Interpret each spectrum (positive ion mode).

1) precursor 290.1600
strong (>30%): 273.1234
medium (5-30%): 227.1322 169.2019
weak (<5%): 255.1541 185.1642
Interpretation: Composition C13H24NO6+; not identified further. A better scan would help confirm this. Some main peaks are unassigned, so the spectrum may be mixed. Retention 2.1 min.

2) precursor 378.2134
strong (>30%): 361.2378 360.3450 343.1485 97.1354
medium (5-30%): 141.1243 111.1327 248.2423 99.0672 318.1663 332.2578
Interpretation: Ion formula probably C17H32NO8+. A better scan would help confirm this. Retention 1.0 min.

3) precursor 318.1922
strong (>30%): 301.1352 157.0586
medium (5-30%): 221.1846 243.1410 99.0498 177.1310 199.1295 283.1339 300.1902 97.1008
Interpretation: Composition C15H28NO6+; not identified further. A better scan would help confirm this. Some main peaks are unassigned, so the spectrum may be mixed. Retention 2.2 min.

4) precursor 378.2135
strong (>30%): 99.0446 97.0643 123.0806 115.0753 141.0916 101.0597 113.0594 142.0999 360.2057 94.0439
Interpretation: Ion formula probably C17H32NO8+. A better scan would help confirm this. Retention 1.4 min.
Peak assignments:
  141.0916 = C8H13O2+
  123.0806 = C8H11O+
  115.0753 = C6H11O2+
  113.0594 = C6H9O2+
  101.0597 = C5H9O2+
  99.0446 = C5H7O2+
  97.0643 = C6H9O+

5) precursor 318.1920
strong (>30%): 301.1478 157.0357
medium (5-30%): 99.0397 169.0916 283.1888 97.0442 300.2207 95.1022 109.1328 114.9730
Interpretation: Composition C15H28NO6+; not identified further. A better scan would help confirm this. Some main peaks are unassigned, so the spectrum may be mixed. Retention 1.7 min.

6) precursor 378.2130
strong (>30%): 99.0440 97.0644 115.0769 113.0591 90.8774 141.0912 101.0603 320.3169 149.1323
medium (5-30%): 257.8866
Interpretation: Ion formula probably C17H32NO8+. Retention 1.6 min.
Peak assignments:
  149.1323 = C11H17+
  141.0912 = C8H13O2+
  113.0591 = C6H9O2+
  101.0603 = C5H9O2+
  99.0440 = C5H7O2+
  97.0644 = C6H9O+

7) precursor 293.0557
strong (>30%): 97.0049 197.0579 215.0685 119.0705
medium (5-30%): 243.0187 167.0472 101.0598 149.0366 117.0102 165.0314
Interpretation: Ranked ion formulas (unconfirmed): C7H19O8P2+, score 0.13. Low-mass fragments fit 119.0705 C5H11O3+, 101.0598 C5H9O2+. Retention 2.3 min.

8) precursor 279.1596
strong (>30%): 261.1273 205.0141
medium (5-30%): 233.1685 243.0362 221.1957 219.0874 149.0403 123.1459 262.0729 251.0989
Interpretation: Composition C16H23O4+; not identified further. A better scan would help confirm this. Some main peaks are unassigned, so the spectrum may be mixed. Retention 1.0 min.

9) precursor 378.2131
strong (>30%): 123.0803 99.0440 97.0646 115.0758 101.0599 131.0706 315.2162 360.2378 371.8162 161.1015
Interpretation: Ion C17H32NO8+, likely [M+NH4]+ of C17H28O8; structure open. A better scan would help confirm this. Retention 2.0 min.
Peak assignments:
  131.0706 = C6H11O3+
  123.0803 = C8H11O+
  115.0758 = C6H11O2+
  101.0599 = C5H9O2+
  99.0440 = C5H7O2+
  97.0646 = C6H9O+

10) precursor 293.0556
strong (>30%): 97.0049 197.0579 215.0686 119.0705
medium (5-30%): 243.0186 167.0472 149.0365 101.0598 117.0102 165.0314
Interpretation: Ion formula probably C7H19O8P2+. Another ion of the same compound would help confirm this. Retention 2.5 min.
Peak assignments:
  243.0186 = C6H13O6P2+ loss of CH6O2
  197.0579 = C6H14O5P+ loss of CH5O3P
  167.0472 = C5H12O4P+
  165.0314 = C5H10O4P+
  149.0365 = C5H10O3P+
  119.0705 = C5H11O3+
  101.0598 = C5H9O2+
  97.0049 = CH6O3P+

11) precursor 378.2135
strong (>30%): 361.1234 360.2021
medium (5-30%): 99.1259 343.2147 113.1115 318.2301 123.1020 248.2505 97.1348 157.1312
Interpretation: Ion formula probably C17H32NO8+. A better scan would help confirm this. Retention 1.4 min.

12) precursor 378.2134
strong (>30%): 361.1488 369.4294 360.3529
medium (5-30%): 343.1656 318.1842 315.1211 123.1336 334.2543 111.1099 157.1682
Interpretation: Ion formula probably C17H32NO8+. A better scan would help confirm this. Some main peaks are unassigned, so the spectrum may be mixed. Retention 2.2 min.

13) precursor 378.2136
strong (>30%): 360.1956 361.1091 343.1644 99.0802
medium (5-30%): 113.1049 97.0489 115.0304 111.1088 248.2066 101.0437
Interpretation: No confident match or formula. Retention 1.2 min.

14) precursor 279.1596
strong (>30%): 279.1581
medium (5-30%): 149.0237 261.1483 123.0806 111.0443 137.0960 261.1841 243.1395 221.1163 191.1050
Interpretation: Ion C16H23O4+, likely [M+H]+ of C16H22O4; structure open. Retention 1.0 min.
Peak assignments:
  279.1581 = C16H23O4+ precursor
  261.1483 = C16H21O3+ loss of H2O
  243.1395 = C16H19O2+ loss of 2 H2O
  149.0237 = C8H5O3+
  137.0960 = C9H13O+
  123.0806 = C8H11O+
  111.0443 = C6H7O2+

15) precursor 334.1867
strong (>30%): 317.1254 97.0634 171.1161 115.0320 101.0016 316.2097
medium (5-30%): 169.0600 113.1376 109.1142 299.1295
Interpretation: Ion formula probably C15H28NO7+. A better scan would help confirm this. Some main peaks are unassigned, so the spectrum may be mixed. Retention 1.5 min.

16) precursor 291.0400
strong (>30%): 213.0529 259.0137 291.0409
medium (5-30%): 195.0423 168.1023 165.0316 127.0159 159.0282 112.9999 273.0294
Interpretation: Reads as metal adduct ion. Retention 2.4 min.

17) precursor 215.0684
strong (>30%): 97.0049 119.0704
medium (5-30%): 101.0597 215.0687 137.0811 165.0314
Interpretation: Ion formula probably C6H16O6P+. Likely class: Organic phosphonic acids and derivatives. Retention 2.3 min.
Peak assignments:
  215.0687 = C6H16O6P+ precursor
  165.0314 = C5H10O4P+ loss of CH6O2
  119.0704 = C5H11O3+ loss of CH5O3P
  101.0597 = C5H9O2+
  97.0049 = CH6O3P+

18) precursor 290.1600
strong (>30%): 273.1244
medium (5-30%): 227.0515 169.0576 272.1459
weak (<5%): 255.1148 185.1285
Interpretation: Composition C13H24NO6+; not identified further. A better scan would help confirm this. Some main peaks are unassigned, so the spectrum may be mixed. Retention 1.6 min.

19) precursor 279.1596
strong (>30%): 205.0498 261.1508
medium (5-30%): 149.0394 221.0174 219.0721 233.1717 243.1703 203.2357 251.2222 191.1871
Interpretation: Composition C16H23O4+; not identified further. A better scan would help confirm this. Retention 1.6 min.

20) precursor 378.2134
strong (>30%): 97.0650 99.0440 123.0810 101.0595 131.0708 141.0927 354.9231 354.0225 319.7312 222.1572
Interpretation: Composition C17H32NO8+; not identified further. A better scan would help confirm this. Retention 0.9 min.

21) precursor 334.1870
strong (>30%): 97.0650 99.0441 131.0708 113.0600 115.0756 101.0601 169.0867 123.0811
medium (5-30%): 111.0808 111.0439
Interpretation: Ion formula probably C15H28NO7+. This spectrum alone may not be enough to confirm it. Retention 2.1 min.
Peak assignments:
  169.0867 = C9H13O3+
  131.0708 = C6H11O3+
  123.0811 = C8H11O+
  115.0756 = C6H11O2+
  113.0600 = C6H9O2+
  111.0808 = C7H11O+
  111.0439 = C6H7O2+
  101.0601 = C5H9O2+
  99.0441 = C5H7O2+
  97.0650 = C6H9O+

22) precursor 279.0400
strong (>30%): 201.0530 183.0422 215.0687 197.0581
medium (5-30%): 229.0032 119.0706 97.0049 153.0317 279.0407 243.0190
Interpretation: Ranked ion formulas (unconfirmed): C6H17O8P2+, score 0.55. If right, neutral C6H16O8P2, [M+H]+. Under C6H17O8P2+: fragment formulas: 243.0190 C6H13O6P2+, 229.0032 C5H11O6P2+, 197.0581 C6H14O5P+, 183.0422 C5H12O5P+, 153.0317 C4H10O4P+, 119.0706 C5H11O3+, 97.0049 CH6O3P+. Mass differences fit 2 H2O to 243.0190. Retention 2.2 min.

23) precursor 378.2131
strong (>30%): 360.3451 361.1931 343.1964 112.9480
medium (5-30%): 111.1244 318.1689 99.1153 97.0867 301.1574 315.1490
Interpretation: Ion formula probably C17H32NO8+. A better scan would help confirm this. Retention 2.0 min.

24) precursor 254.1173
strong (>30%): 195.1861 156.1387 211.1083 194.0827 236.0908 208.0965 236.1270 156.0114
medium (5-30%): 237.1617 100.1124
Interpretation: Ion formula probably C16H16NO2+. A better scan would help confirm this. Retention 2.3 min.

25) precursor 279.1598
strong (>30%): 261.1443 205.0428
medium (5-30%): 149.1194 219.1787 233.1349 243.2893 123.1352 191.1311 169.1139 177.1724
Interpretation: Composition C16H23O4+; not identified further. A better scan would help confirm this. Some main peaks are unassigned, so the spectrum may be mixed. Retention 1.4 min.

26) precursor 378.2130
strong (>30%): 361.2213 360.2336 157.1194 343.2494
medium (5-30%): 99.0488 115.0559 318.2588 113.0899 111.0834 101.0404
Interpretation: Ion formula probably C17H32NO8+. A better scan would help confirm this. Some main peaks are unassigned, so the spectrum may be mixed. Retention 1.6 min.

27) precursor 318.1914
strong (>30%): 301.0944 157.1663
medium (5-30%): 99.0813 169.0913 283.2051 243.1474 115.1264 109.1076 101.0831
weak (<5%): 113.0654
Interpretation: Composition C15H28NO6+; not identified further. A better scan would help confirm this. Some main peaks are unassigned, so the spectrum may be mixed. Retention 1.1 min.

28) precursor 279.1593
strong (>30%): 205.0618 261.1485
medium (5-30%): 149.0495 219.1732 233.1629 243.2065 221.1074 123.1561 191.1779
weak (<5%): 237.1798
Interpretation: Ion formula probably C16H23O4+. Retention 2.0 min.

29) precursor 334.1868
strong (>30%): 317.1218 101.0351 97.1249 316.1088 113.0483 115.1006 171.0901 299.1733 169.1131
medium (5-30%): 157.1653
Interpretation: Low-mass fragments fit 101.0351 C3H5N2O2+. Retention 1.3 min.

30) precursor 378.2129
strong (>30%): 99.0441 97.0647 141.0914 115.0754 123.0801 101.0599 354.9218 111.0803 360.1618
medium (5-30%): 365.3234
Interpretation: Ion C17H32NO8+, likely [M+NH4]+ of C17H28O8; structure open. A better scan would help confirm this. Retention 1.8 min.
Peak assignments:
  141.0914 = C8H13O2+
  123.0801 = C8H11O+
  115.0754 = C6H11O2+
  111.0803 = C7H11O+
  101.0599 = C5H9O2+
  99.0441 = C5H7O2+
  97.0647 = C6H9O+

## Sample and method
MS platform: LTQ Velos ETD
Preparation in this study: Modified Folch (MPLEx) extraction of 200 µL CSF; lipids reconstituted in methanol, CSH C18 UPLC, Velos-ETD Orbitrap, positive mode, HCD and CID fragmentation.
Method: lipidomics LC-MS/MS positive mode
Run type: pooled QC
Project: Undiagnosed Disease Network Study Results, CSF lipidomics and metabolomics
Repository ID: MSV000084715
